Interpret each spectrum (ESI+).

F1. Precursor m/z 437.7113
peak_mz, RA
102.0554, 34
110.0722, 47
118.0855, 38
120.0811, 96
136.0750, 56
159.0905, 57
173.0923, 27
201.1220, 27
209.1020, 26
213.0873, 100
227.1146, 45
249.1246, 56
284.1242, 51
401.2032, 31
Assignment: Small ions: 120.0811 C8H10N+, 118.0855 C5H12NO2+, 102.0554 C4H8NO2+. Commonly read as 120.0811 (phenylalanine immonium), though other structures fit. tR 3.1 min.

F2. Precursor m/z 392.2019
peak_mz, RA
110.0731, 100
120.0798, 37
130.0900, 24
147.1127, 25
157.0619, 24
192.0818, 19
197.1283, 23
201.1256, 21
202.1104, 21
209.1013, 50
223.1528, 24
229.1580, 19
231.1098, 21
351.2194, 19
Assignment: Small ions: 147.1127 C6H15N2O2+. tR 3.1 min.

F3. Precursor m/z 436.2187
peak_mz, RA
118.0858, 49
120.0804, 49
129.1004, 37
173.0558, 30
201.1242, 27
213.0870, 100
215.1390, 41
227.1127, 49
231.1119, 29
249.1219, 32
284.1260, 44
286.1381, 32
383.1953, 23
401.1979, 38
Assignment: Small ions: 120.0804 C8H10N+, 118.0858 C5H12NO2+. Commonly read as 120.0804 (phenylalanine immonium), though other structures fit. tR 3.1 min.

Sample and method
Sample origin: Homo sapiens
Acquired on: maXis
Preparation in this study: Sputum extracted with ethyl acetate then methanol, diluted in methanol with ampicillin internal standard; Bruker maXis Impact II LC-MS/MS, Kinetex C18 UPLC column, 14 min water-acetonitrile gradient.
Clinical group: cystic fibrosis
Method: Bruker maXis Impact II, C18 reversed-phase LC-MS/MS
Material: sputum
Extract: ethyl acetate and methanol
Dataset: Longitudinal CF Sputum Samples
